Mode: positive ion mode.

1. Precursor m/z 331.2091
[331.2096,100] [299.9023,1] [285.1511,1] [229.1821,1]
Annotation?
Ion formula C15H32NaO6+; adduct and structure open. This ion alone may not settle the call. RT 486 s.

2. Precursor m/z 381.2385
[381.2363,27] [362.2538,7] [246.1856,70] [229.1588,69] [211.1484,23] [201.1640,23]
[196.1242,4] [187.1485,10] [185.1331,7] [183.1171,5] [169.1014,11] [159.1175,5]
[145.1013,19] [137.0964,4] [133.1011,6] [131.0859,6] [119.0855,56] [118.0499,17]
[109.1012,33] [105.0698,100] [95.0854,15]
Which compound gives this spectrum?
Formula candidates: C20H33N2O5+ (86% of fragment height). Top candidate: [M+H]+ of C20H32N2O5. If C20H33N2O5+: fragments: 246.1856 C16H24NO+, 229.1588 C16H21O+, 201.1640 C15H21+, 187.1485 C14H19+, 185.1331 C14H17+, 183.1171 C14H15+, 169.1014 C13H13+, 159.1175 C12H15+, 145.1013 C11H13+, 137.0964 C9H13O+, 133.1011 C10H13+, 131.0859 C10H11+, 119.0855 C9H11+, 118.0499 C4H8NO3+, 109.1012 C8H13+, 105.0698 C8H9+, 95.0854 C7H11+. RT 487 s.

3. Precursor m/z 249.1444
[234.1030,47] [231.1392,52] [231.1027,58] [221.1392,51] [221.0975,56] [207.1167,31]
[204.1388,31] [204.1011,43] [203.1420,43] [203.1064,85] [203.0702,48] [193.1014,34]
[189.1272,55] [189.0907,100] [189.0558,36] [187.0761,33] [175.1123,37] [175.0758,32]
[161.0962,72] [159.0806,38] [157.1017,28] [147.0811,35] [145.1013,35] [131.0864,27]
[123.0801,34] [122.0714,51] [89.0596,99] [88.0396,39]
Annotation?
Best ion formula, uncertain: C10H21N2O5+. This scan alone may not settle the call. RT 491 s.

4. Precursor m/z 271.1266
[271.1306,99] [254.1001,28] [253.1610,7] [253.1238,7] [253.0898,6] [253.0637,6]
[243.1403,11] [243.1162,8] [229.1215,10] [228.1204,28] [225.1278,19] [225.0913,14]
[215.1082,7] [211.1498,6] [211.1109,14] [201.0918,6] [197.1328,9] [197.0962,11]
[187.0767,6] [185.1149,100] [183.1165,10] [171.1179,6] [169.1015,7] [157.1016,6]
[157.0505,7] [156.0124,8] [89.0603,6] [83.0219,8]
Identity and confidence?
Mass differences fit NH3 to 254.1001, HNCO to 228.1204. Fragments with one fitting formula: 169.1015 C13H13+. RT 492 s.

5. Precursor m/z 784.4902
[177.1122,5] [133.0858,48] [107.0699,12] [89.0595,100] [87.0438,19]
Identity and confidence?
[M+NH4]+ of C34H70O18, probably HO-PEG17-OH, OCCOCCOCCOCCOCCOCCOCCOCCOCCOCCOCCOCCOCCOCCOCCOCCOCCO. RT 499 s.
Candidates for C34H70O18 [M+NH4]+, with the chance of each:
- HO-PEG17-OH, OCCOCCOCCOCCOCCOCCOCCOCCOCCOCCOCCOCCOCCOCCOCCOCCOCCO (0.87)
- none of these (0.13)
Peak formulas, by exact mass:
- 87.0438 C4H7O2+
- 89.0595 C4H9O2+
- 107.0699 C4H11O3+
- 133.0858 C6H13O3+
- 177.1122 C8H17O4+

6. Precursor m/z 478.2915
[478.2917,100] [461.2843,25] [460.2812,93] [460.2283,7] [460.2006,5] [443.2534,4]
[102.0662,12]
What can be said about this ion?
Ion C25H40N3O6+, likely [M+H]+ of C25H39N3O6; structure open. RT 507 s.
Peak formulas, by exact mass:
- 102.0662 C3H8N3O+
- 443.2534 C25H35N2O5+
- 460.2812 C25H38N3O5+
- 478.2917 C25H40N3O6+ precursor

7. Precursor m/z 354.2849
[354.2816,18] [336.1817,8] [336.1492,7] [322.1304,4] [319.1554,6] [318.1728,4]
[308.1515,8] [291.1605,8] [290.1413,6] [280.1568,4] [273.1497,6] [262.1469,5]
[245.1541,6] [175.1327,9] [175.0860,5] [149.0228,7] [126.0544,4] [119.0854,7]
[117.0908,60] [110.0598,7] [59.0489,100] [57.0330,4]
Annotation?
Best ion formula, uncertain: C17H40NO6+. This scan alone may not settle the call. RT 509 s.
Peak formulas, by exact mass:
- 57.0330 C3H5O+
- 59.0489 C3H7O+
- 110.0598 C6H8NO+
- 117.0908 C6H13O2+
- 119.0854 C9H11+
- 126.0544 C6H8NO2+
- 175.1327 C9H19O3+
- 354.2816 C17H40NO6+ precursor

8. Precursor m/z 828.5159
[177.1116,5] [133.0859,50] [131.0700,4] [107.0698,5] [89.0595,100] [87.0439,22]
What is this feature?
[M+NH4]+ of C36H74O19, probably OCCOCCOCCOCCOCCOCCOCCOCCOCCOCCOCCOCCOCCOCCOCCOCCOCCOCCO. Class: Organooxygen compounds. RT 512 s.
Candidates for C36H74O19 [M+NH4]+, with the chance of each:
- OCCOCCOCCOCCOCCOCCOCCOCCOCCOCCOCCOCCOCCOCCOCCOCCOCCOCCO (0.70)
- none of these (0.30)
Peak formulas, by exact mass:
- 87.0439 C4H7O2+
- 89.0595 C4H9O2+
- 107.0698 C4H11O3+
- 131.0700 C6H11O3+
- 133.0859 C6H13O3+
- 177.1116 C8H17O4+

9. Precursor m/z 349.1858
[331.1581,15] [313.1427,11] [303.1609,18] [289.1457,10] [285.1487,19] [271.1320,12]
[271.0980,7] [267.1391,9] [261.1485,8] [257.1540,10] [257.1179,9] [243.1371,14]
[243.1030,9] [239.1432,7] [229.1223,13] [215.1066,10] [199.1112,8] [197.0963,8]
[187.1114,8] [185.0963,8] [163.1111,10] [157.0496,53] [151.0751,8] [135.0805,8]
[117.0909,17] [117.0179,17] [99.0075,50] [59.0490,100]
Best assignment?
Ion C16H29O8+, likely [M+H]+ of C16H28O8; structure open. RT 517 s.
Peak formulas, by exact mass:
- 59.0490 C3H7O+
- 99.0075 C4H3O3+
- 117.0179 C4H5O4+
- 117.0909 C6H13O2+
- 135.0805 C9H11O+
- 151.0751 C9H11O2+
- 157.0496 C7H9O4+
- 163.1111 C11H15O+
- 185.0963 C13H13O+
- 187.1114 C13H15O+
- 199.1112 C14H15O+
- 215.1066 C14H15O2+
- 229.1223 C15H17O2+

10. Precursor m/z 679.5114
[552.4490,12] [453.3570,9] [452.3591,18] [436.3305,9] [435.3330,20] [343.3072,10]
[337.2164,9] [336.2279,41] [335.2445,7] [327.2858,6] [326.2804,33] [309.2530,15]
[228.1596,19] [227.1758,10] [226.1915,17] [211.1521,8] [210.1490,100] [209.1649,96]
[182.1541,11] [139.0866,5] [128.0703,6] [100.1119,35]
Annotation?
[M+H]+ of C36H66N6O6; a weak lead is O=C1CCCCC(=O)NCCCCCCNC(=O)CCCCC(=O)NCCCCCCNC(=O)CCCCC(=O)NCCCCCCN1 or something close to it. Class: Lactams. RT 535 s.
Candidates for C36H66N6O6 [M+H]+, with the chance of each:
- O=C1CCCCC(=O)NCCCCCCNC(=O)CCCCC(=O)NCCCCCCNC(=O)CCCCC(=O)NCCCCCCN1 (0.35)
- none of these (0.65)
Peak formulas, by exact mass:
- 100.1119 C6H14N+
- 128.0703 C6H10NO2+
- 139.0866 C7H11N2O+
- 182.1541 C11H20NO+
- 209.1649 C12H21N2O+
- 210.1490 C12H20NO2+
- 226.1915 C12H24N3O+
- 227.1758 C12H23N2O2+
- 228.1596 C12H22NO3+
- 309.2530 C18H33N2O2+
- 326.2804 C18H36N3O2+
- 335.2445 C18H31N4O2+
- 336.2279 C18H30N3O3+
- 337.2164 C23H29O2+
- 343.3072 C18H39N4O2+
- 435.3330 C24H43N4O3+
- 452.3591 C24H46N5O3+
- 453.3570 C27H49O5+
- 552.4490 C30H58N5O4+

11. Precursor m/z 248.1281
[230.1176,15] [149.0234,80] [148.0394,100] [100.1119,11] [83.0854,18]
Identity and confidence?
[M+H]+ of C14H17NO3, probably 2-(cyclohexylcarbamoyl)benzoic acid, O=C(O)c1ccccc1C(=O)NC1CCCCC1. RT 536 s.
Candidates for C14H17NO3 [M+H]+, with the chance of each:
- 2-(cyclohexylcarbamoyl)benzoic acid, O=C(O)c1ccccc1C(=O)NC1CCCCC1 (0.76)
- none of these (0.24)
Peak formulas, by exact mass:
- 83.0854 C6H11+
- 100.1119 C6H14N+
- 148.0394 C8H6NO2+
- 149.0234 C8H5O3+
- 230.1176 C14H16NO2+

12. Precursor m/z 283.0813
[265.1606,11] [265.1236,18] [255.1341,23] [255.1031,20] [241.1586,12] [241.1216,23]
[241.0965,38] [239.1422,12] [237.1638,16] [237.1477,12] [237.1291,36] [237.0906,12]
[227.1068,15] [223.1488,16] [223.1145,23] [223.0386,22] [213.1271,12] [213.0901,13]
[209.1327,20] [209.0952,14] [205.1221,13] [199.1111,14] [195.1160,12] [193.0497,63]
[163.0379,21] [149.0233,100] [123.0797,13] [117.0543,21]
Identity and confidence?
Ion C13H15O7+, likely [M+H]+ of C13H14O7; structure open. RT 557 s.

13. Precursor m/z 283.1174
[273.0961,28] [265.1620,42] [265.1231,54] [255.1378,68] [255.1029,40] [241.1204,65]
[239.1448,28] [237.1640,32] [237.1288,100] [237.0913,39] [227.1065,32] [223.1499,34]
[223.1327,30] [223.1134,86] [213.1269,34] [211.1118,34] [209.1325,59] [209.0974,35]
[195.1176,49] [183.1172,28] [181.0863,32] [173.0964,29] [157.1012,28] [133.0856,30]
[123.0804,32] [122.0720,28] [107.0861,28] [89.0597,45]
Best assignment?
Best ion formula, uncertain: C14H19O6+. This scan alone may not settle the call. RT 566 s.

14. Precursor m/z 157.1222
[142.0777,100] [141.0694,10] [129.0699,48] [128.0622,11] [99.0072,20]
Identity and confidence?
Ion C9H17O2+, likely [M+H]+ of C9H16O2; structure open. RT 572 s.

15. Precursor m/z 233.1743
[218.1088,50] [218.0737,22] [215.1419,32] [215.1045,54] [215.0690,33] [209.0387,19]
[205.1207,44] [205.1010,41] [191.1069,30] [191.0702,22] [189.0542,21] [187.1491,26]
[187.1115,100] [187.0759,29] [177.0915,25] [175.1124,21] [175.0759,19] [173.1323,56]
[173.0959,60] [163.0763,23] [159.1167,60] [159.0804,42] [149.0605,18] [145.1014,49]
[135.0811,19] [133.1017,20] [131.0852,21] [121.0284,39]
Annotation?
Unknown. RT 575 s.

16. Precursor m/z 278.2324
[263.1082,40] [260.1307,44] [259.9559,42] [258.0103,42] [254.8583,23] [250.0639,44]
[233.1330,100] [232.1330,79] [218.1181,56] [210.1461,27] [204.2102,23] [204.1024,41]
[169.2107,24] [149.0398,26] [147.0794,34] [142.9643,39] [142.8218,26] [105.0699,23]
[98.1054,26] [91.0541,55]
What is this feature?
Unknown. RT 578 s.

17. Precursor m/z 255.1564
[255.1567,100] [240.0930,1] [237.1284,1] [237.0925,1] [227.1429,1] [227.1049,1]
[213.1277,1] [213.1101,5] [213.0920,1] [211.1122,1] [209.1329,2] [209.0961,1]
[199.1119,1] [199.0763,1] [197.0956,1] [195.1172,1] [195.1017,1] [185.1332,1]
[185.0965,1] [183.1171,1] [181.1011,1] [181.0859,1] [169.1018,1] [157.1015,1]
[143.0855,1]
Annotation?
Mass differences fit C3H6 to 213.1101. RT 582 s.

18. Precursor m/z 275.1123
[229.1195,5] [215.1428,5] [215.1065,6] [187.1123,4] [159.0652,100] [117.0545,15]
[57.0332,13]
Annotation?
Best ion formula, uncertain: C12H19O7+. RT 591 s.
Candidates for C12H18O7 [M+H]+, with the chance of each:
- 2,3-diacetyloxypropyl 4-oxopentanoate, CC(=O)CCC(=O)OCC(COC(C)=O)OC(C)=O (0.09)
- CC(=O)CCC(=O)OC(COC(C)=O)COC(C)=O (in silico) (0.08)
- none of these (0.83)
Peak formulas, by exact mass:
- 57.0332 C3H5O+
- 117.0545 C5H9O3+
- 159.0652 C7H11O4+

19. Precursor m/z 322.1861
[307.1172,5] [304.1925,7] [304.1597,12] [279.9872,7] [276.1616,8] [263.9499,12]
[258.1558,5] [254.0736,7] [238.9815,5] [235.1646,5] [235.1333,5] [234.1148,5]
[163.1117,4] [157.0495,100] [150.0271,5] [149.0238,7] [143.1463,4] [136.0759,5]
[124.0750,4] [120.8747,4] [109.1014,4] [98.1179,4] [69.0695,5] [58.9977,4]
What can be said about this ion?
Ion C14H28NO7+, likely [M+NH4]+ of C14H24O7; structure open. This scan alone may not settle the call. RT 618 s.
Candidates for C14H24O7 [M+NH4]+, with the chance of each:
- CCCCOC(=O)CC(O)(CC(=O)OCC)C(=O)OCC (0.07)
- CCOC(=O)CC(O)(CC(=O)OC(C)(C)C)C(=O)OCC (in silico) (0.07)
- triethyl 2-ethoxypropane-1,2,3-tricarboxylate, CCOC(=O)CC(CC(=O)OCC)(OCC)C(=O)OCC (0.03)
- none of these (0.83)
Peak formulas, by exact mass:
- 69.0695 C5H9+
- 109.1014 C8H13+
- 149.0238 C8H5O3+
- 157.0495 C7H9O4+
- 163.1117 C11H15O+

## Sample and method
Source given for the study: environmental samples
Instrument: Q Exactive
Preparation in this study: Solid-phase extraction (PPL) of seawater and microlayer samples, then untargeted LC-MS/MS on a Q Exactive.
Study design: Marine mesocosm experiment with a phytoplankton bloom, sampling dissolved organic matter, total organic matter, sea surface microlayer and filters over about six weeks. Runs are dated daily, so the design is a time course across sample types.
Extract: solid-phase extraction (PPL)
Material: total organic matter
Setting: seaspray mesocosm
Study: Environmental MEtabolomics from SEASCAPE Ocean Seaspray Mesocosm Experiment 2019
